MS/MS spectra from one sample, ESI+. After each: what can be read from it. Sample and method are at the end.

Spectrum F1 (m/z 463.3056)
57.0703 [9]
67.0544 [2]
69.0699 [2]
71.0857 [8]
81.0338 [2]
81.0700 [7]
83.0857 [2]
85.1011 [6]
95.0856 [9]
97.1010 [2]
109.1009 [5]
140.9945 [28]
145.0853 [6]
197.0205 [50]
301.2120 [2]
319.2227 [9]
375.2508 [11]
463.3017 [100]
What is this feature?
Low-mass fragments fit 109.1009 C8H13+, 95.0856 C7H11+, 85.1011 C6H13+, 81.0700 C6H9+, 71.0857 C5H11+, 57.0703 C4H9+. RT = 426 s

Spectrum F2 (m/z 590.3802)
67.0544 [5] C5H7+
71.0856 [4] C5H11+
81.0700 [98] C6H9+
91.0536 [3]
93.0695 [3]
95.0854 [6] C7H11+
99.0805 [7] C6H11O+
109.0645 [3]
109.1010 [4] C8H13+
127.0751 [18] C7H11O2+
145.0858 [13] C7H13O3+
155.0105 [3]
184.0726 [3]
201.1118 [100] C10H17O4+
202.1149 [5]
277.8068 [3]
292.2997 [5] C20H38N+
390.2758 [22] C20H41NO4P+
What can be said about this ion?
Tentative composition C30H57NO8P+. RT = 429 s

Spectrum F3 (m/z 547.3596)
81.0698 [5] C6H9+
93.0701 [4] C7H9+
95.0855 [3] C7H11+
97.0257 [2] C3H6NaO2+
104.1069 [4]
107.0852 [3] C8H11+
109.1012 [9] C8H13+
135.1158 [2] C10H15+
173.9863 [2]
195.0988 [10] C9H16NaO3+
201.1771 [2]
251.1250 [4] C12H20NaO4+
293.2098 [3] C18H29O3+
319.2236 [5] C18H32NaO3+
375.2520 [12] C23H35O4+ loss of C7H17NaO3
429.8325 [2]
547.3603 [100] precursor
What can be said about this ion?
Tentative composition C30H52NaO7+. (p = 0.76). RT = 436 s

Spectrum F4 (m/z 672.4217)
86.0964 [26] C5H12N+
109.1011 [4] C8H13+
124.9997 [6]
146.9819 [13] C2H5NaO4P+
184.0732 [100]
489.3540 [21] C28H50NaO5+ loss of C5H14NO4P
613.3473 [4] C30H55NaO9P+ loss of C3H9N
What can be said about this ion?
Tentative composition C33H64NNaO9P+. Likely class: Glycerophospholipids. (p = 0.63). RT = 430 s

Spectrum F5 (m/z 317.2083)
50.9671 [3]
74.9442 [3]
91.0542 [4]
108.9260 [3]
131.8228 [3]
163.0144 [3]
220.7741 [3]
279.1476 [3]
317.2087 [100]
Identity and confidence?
Tentative composition C18H30NaO3+. This scan alone may not settle the call. RT = 431 s

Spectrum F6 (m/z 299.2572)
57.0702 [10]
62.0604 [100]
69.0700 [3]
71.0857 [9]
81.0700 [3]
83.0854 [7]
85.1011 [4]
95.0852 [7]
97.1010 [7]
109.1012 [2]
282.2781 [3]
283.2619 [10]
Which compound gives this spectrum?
Tentative composition C18H35O3+. Another ion of the same compound would help confirm this. Much of the strong signal is not assigned to this ion. RT = 434 s

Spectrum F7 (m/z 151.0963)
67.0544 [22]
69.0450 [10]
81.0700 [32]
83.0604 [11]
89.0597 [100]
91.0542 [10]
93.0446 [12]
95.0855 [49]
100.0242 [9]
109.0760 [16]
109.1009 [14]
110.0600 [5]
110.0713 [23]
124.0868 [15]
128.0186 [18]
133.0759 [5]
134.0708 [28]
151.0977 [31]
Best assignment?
Neutral losses: NH3 to 134.0708, HCN to 124.0868. Low-mass fragments fit 134.0708 C7H8N3+, 124.0868 C6H10N3+, 110.0713 C5H8N3+, 109.0760 C6H9N2+, 93.0446 C5H5N2+, 89.0597 C4H9O2+, 83.0604 C4H7N2+, 69.0450 C3H5N2+. RT = 423 s

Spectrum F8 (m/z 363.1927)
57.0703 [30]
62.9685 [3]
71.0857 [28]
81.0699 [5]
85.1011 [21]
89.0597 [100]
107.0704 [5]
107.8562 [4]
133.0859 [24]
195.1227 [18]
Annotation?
Tentative formulas, best first: C17H32O6P+ 0.53. Top candidate: [M+H]+ of C17H31O6P. If C17H32O6P+: fragment formulas: 133.0859 C6H13O3+, 107.0704 C4H11O3+, 89.0597 C4H9O2+, 85.1011 C6H13+, 81.0699 C6H9+, 71.0857 C5H11+, 57.0703 C4H9+. RT = 429 s

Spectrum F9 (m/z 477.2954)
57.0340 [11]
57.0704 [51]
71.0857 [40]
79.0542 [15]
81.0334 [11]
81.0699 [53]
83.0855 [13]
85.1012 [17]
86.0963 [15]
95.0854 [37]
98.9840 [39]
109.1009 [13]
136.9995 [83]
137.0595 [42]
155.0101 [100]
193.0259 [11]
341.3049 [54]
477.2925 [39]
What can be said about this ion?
Low-mass fragments fit 109.1009 C8H13+, 95.0854 C7H11+, 86.0963 C5H12N+, 85.1012 C6H13+, 83.0855 C6H11+, 81.0699 C6H9+, 81.0334 C5H5O+, 79.0542 C6H7+, 71.0857 C5H11+, 57.0704 C4H9+, 57.0340 C3H5O+. RT = 425 s

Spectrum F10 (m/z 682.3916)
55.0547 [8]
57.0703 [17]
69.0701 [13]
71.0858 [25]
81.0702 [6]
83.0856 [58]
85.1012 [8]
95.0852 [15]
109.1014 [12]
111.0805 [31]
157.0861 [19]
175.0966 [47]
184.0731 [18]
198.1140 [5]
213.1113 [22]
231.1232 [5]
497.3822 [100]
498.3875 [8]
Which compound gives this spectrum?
Tentative formulas, best first: C37H57NNaO9+ 0.24. Low-mass fragments fit 157.0861 C8H13O3+, 111.0805 C7H11O+, 109.1014 C8H13+, 95.0852 C7H11+, 85.1012 C6H13+, 83.0856 C6H11+, 81.0702 C6H9+, 71.0858 C5H11+, 69.0701 C5H9+, 57.0703 C4H9+, 55.0547 C4H7+. RT = 431 s

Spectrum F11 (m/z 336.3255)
67.0545 [57] C5H7+
69.0700 [55] C5H9+
71.0857 [42] C5H11+
81.0699 [96] C6H9+
83.0856 [57] C6H11+
93.0699 [40] C7H9+
95.0854 [100] C7H11+
97.1012 [49] C7H13+
107.0854 [33] C8H11+
109.1012 [65] C8H13+
121.1010 [44] C9H13+
123.1166 [32] C9H15+
135.1164 [48] C10H15+
207.1741 [33] C14H23O+ loss of C8H19N
301.2875 [46]
305.2464 [40]
319.2982 [62] C22H39O+ loss of NH3
336.3259 [55] precursor
Which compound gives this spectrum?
A weak lead: FA 22:2 amide, C22H41NO, [M+H]+. (p = 0.61). RT = 430 s

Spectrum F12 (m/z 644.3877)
57.0702 [10] C4H9+
71.0494 [18] C4H7O+
71.0732 [7]
71.0858 [7] C5H11+
81.0699 [9] C6H9+
85.1012 [3]
86.0965 [76] C5H12N+
95.0853 [9] C7H11+
99.0438 [8] C5H7O2+
109.1009 [4]
146.9815 [68] C2H5NaO4P+
184.0730 [36]
301.0438 [8] C10H15NaO7P+
439.3429 [7] C26H47O5+
461.3224 [100] C26H46NaO5+ loss of C5H14NO4P
462.3281 [14]
585.3164 [38] C28H51NaO9P+ loss of C3H9N
644.3907 [10] precursor
What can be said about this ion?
The ion is C31H60NNaO9P+. Likely class: Glycerophospholipids. (p = 1.00). RT = 435 s

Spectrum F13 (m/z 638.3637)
57.0703 [22] C4H9+
67.0545 [62] C5H7+
71.0858 [18] C5H11+
81.0699 [6] C6H9+
83.0856 [5] C6H11+
85.0647 [24] C5H9O+
85.1012 [9] C6H13+
95.0490 [9] C6H7O+
95.0853 [19] C7H11+
97.1010 [5] C7H13+
109.1012 [4] C8H13+
113.0592 [18] C6H9O2+
184.0729 [27] C5H15NO4P+
187.0956 [8] C9H15O4+
200.0921 [5] C9H14NO4+
341.3046 [14] C21H41O3+
453.3564 [100] C27H49O5+ loss of C3H8NO6P
454.3630 [10]
Which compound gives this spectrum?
A weak lead: PS 24:1;O, C30H56NO11P, [M+H]+. (p = 0.79). RT = 434 s

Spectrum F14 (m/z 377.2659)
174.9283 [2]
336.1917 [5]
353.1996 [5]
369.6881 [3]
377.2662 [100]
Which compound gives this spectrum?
Tentative composition C21H38NaO4+. Another ion of the same compound would help confirm this. RT = 428 s

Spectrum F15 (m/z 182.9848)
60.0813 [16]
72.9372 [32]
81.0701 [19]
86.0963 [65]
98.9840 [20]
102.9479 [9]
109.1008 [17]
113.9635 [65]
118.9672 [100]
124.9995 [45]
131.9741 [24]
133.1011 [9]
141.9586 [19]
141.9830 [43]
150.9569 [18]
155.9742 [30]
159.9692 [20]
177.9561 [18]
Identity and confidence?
Reads as inorganic or metal-containing ion. (p = 0.80). RT = 423 s

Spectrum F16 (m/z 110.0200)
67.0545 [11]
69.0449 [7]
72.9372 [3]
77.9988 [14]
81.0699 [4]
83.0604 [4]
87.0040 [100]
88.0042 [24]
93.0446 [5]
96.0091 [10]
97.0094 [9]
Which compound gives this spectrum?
Probably not a sample metabolite as such: magnesium adduct ion, MgC2H4N3O+. This scan alone may not settle the call. (p = 0.89). RT = 428 s

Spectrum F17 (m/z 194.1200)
58.0655 [17] C3H8N+ loss of C8H8O2
71.9521 [4]
107.0489 [3] C7H7O+ loss of C4H9NO
111.9683 [2]
112.9665 [1]
112.9782 [2]
130.9888 [2]
135.0439 [56] C8H7O2+ loss of C3H9N
136.0472 [3]
148.9766 [2]
194.1172 [100] precursor
Annotation?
C11H16NO2+; most likely C11H15NO2 as [M+H]+. No structure assigned. (p = 0.86). RT = 435 s.
Ranked candidates for C11H15NO2 [M+H]+: Butyl 4-aminobenzoate, CCCCOC(=O)c1ccc(N)cc1 35%; pentyl pyridine-4-carboxylate, CCCCCOC(=O)c1ccncc1 4%; other 61%

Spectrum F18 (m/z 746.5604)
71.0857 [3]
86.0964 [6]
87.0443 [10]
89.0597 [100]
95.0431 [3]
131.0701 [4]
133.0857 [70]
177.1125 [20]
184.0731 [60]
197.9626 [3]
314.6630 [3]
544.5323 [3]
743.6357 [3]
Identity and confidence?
Low-mass fragments fit 133.0857 C6H13O3+, 89.0597 C4H9O2+, 87.0443 C4H7O2+, 86.0964 C5H12N+. RT = 436 s

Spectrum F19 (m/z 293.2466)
67.0545 [63] C5H7+
69.0702 [13] C5H9+
79.0544 [10] C6H7+
81.0700 [100] C6H9+
93.0698 [16] C7H9+
95.0854 [95] C7H11+ loss of C12H22O2
107.0854 [16] C8H11+ loss of C11H22O2
109.1011 [55] C8H13+ loss of C11H20O2
119.0854 [10] C9H11+ loss of C10H22O2
121.1011 [19] C9H13+ loss of C10H20O2
123.1166 [34] C9H15+ loss of C10H18O2
133.1010 [12] C10H13+ loss of C9H20O2
135.1166 [15] C10H15+ loss of C9H18O2
137.1324 [15] C10H17+ loss of C9H16O2
173.1323 [12]
243.2104 [10] C18H27+ loss of CH6O2
261.2206 [14] C18H29O+ loss of CH4O
293.2464 [31] precursor
Annotation?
A weak lead: FA 18:3 methyl ester, C19H32O2, [M+H]+. (p = 0.59). RT = 424 s

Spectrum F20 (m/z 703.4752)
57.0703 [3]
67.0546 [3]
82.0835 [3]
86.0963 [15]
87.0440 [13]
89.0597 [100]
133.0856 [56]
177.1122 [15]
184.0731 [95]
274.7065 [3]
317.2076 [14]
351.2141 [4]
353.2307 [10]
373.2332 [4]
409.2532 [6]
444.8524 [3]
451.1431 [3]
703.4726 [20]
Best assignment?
Low-mass fragments fit 133.0856 C6H13O3+, 89.0597 C4H9O2+, 87.0440 C4H7O2+, 86.0963 C5H12N+. RT = 435 s

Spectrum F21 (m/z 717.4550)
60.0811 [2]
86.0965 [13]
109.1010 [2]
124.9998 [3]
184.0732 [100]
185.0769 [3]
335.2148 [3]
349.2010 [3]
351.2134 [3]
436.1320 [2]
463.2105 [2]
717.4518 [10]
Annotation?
Tentative formulas, best first: C33H71N2O10P2+ 0.09. Low-mass fragments fit 86.0965 C5H12N+. RT = 425 s

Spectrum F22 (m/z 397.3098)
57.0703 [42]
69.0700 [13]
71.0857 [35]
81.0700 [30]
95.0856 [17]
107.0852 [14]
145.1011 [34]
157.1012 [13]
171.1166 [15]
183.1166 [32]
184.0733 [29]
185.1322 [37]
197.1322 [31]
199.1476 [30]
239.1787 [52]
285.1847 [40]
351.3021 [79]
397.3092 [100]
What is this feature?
Low-mass fragments fit 171.1166 C13H15+, 157.1012 C12H13+, 145.1011 C11H13+, 107.0852 C8H11+, 95.0856 C7H11+, 81.0700 C6H9+, 71.0857 C5H11+, 69.0700 C5H9+, 57.0703 C4H9+. RT = 435 s

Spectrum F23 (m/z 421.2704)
57.0703 [2]
71.0857 [2]
95.0854 [5] C7H11+
98.9841 [27] H4O4P+
155.0102 [73] C3H8O5P+
183.0415 [100] C5H12O5P+
184.0734 [4]
What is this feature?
Tentative composition C21H42O6P+. (p = 0.58). RT = 434 s

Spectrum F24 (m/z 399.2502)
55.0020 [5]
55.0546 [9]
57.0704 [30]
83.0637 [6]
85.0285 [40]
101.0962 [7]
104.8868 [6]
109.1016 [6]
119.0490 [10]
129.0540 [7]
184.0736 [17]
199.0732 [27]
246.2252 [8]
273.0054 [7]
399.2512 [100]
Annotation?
Tentative formulas, best first: C18H40O7P+ 0.57. Top candidate: [M+H]+ of C18H39O7P. If C18H40O7P+: peaks explained: 199.0732 C6H16O5P+, 129.0540 C6H9O3+, 119.0490 C8H7O+, 109.1016 C8H13+, 101.0962 C6H13O+, 85.0285 C4H5O2+, 57.0704 C4H9+, 55.0546 C4H7+. RT = 424 s

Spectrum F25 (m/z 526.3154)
57.0703 [17] C4H9+
60.0448 [5] C2H6NO+
71.0858 [13] C5H11+
85.1012 [10] C6H13+
86.0964 [5] C5H12N+
88.0393 [52] C3H6NO2+
95.0854 [14] C7H11+
104.1068 [26] C5H14NO+
106.0498 [34] C3H8NO3+
109.1009 [4]
155.0100 [30] C3H8O5P+
173.0207 [4] C3H10O6P+
184.0726 [25] C5H15NO4P+
185.0767 [6]
341.3051 [100] C21H41O3+ loss of C3H8NO6P
342.3080 [12]
354.2992 [4] C21H40NO3+ loss of C3H9O6P
421.2691 [4]
Which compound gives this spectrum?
A weak lead: LPS 18:0, C24H48NO9P, [M+H]+. (p = 0.92). RT = 426 s

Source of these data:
Source: Mus musculus
MS platform: Q Exactive
Study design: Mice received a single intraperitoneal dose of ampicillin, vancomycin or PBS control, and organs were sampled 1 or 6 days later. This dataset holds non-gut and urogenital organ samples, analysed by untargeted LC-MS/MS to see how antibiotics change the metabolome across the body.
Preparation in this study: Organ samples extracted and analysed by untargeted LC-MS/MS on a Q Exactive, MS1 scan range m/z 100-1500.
Sample metadata: sex: female
Study: ABX 3D Mouse Plates 22-28
Accession: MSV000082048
